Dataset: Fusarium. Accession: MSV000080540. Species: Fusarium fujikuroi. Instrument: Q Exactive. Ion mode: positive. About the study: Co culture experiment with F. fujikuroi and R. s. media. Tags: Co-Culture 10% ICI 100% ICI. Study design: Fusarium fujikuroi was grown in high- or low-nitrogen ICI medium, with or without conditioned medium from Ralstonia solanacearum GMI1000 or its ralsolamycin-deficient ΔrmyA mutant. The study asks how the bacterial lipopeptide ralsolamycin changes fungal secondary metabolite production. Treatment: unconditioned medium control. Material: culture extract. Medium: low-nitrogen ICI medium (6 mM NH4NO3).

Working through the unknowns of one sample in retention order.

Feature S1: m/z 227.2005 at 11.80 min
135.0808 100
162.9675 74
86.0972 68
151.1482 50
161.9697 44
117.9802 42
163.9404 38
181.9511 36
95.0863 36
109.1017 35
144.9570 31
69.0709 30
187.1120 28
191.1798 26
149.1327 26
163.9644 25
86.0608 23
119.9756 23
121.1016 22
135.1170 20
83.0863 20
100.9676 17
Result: Mass differences fit 2 H2O to 191.1798. By mass alone: 151.1482 C11H19+, 109.1017 C8H13+, 95.0863 C7H11+, 83.0863 C6H11+.

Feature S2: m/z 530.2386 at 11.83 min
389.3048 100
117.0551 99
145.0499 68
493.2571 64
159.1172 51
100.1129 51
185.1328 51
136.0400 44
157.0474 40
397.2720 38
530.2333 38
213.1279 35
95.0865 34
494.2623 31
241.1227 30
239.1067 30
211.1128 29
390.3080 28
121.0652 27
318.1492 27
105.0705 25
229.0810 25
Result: By mass alone: 159.1172 C12H15+, 121.0652 C8H9O+, 117.0551 C5H9O3+, 105.0705 C8H9+, 100.1129 C6H14N+, 95.0865 C7H11+.

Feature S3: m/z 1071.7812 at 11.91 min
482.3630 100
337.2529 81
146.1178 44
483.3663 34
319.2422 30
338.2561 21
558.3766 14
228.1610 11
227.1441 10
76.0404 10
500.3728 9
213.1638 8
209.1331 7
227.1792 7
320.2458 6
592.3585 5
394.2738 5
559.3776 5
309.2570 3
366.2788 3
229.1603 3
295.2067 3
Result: Ion formula probably C62H107N2O12+. Confidence 0.71.
Annotated peaks: 76.0404: C2H6NO2+ | 146.1178: C7H16NO2+ | 209.1331: C16H17+ | 213.1638: C16H21+ | 227.1441: C16H19O+ | 227.1792: C17H23+ | 228.1610: C12H22NO3+ | 319.2422: C24H31+ | 337.2529: C24H33O+ | 394.2738: C26H36NO2+ | 482.3630: C31H48NO3+

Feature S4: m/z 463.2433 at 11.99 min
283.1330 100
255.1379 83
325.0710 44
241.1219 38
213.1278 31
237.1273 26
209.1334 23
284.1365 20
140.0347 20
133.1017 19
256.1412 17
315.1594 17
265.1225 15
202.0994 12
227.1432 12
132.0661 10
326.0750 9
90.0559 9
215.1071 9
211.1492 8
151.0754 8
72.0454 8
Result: Ion formula probably C24H35N2O7+. Confidence 0.56.
Annotated peaks: 72.0454: C3H6NO+ | 90.0559: C3H8NO2+ | 132.0661: C5H10NO3+ | 133.1017: C10H13+ | 140.0347: C6H6NO3+ | 151.0754: C9H11O2+ | 202.0994: C13H14O2+• | 209.1334: C16H17+ | 211.1492: C16H19+ | 213.1278: C15H17O+ | 215.1071: C14H15O2+ | 227.1432: C16H19O+ | 237.1273: C17H17O+ | 241.1219: C16H17O2+ | 255.1379: C17H19O2+ | 283.1330: C18H19O3+ (C6H16N2O4 lost) | 315.1594: C19H23O4+ (C5H12N2O3 lost)

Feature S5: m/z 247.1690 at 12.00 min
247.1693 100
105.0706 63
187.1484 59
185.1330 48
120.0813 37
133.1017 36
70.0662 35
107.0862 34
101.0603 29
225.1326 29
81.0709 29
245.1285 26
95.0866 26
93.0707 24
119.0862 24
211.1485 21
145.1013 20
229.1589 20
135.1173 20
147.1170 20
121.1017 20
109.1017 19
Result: Mass differences fit H2O to 229.1589, 2 H2O to 211.1485, C2H4O2 to 187.1484. By mass alone: 147.1170 C11H15+, 145.1013 C11H13+, 135.1173 C10H15+, 133.1017 C10H13+, 121.1017 C9H13+, 119.0862 C9H11+, 109.1017 C8H13+, 107.0862 C8H11+, 105.0706 C8H9+, 101.0603 C5H9O2+, 95.0866 C7H11+, 93.0707 C7H9+, 81.0709 C6H9+.

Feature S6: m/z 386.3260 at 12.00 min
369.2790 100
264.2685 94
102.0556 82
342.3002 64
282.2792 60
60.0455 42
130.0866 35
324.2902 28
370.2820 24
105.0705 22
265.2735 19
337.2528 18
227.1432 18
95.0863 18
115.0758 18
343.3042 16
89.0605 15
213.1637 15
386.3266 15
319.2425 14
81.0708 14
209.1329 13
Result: The ion is C22H44NO4+. Confidence 1.00.
Annotated peaks: 60.0455: C2H6NO+ | 81.0708: C6H9+ | 95.0863: C7H11+ | 102.0556: C4H8NO2+ | 105.0705: C8H9+ | 115.0758: C6H11O2+ | 130.0866: C6H12NO2+ | 264.2685: C18H34N+ (C4H10O4 lost) | 282.2792: C18H36NO+ (C4H8O3 lost) | 324.2902: C20H38NO2+ (C2H6O2 lost) | 342.3002: C20H40NO3+ (C2H4O lost) | 386.3266: C22H44NO4+ precursor

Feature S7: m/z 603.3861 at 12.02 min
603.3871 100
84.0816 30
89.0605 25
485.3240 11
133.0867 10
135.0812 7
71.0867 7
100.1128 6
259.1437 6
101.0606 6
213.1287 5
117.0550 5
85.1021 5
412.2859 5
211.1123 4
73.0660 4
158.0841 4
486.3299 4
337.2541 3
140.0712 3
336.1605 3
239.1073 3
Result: By mass alone: 140.0712 C7H10NO2+, 135.0812 C9H11O+, 133.0867 C6H13O3+, 117.0550 C5H9O3+, 101.0606 C5H9O2+, 100.1128 C6H14N+, 89.0605 C4H9O2+, 85.1021 C6H13+, 84.0816 C5H10N+.

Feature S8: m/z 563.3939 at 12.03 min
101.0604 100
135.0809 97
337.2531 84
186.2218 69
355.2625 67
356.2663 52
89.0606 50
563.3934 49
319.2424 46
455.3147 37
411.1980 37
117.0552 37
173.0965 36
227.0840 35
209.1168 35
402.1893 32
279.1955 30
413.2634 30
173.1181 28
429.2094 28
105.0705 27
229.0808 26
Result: Ion formula probably C33H55O7+. Confidence 0.84.
Annotated peaks: 101.0604: C5H9O2+ | 105.0705: C8H9+ | 117.0552: C5H9O3+ | 135.0809: C9H11O+ | 173.0965: C12H13O+ | 173.1181: C9H17O3+ | 209.1168: C12H17O3+ | 279.1955: C17H27O3+ | 563.3934: C33H55O7+ precursor
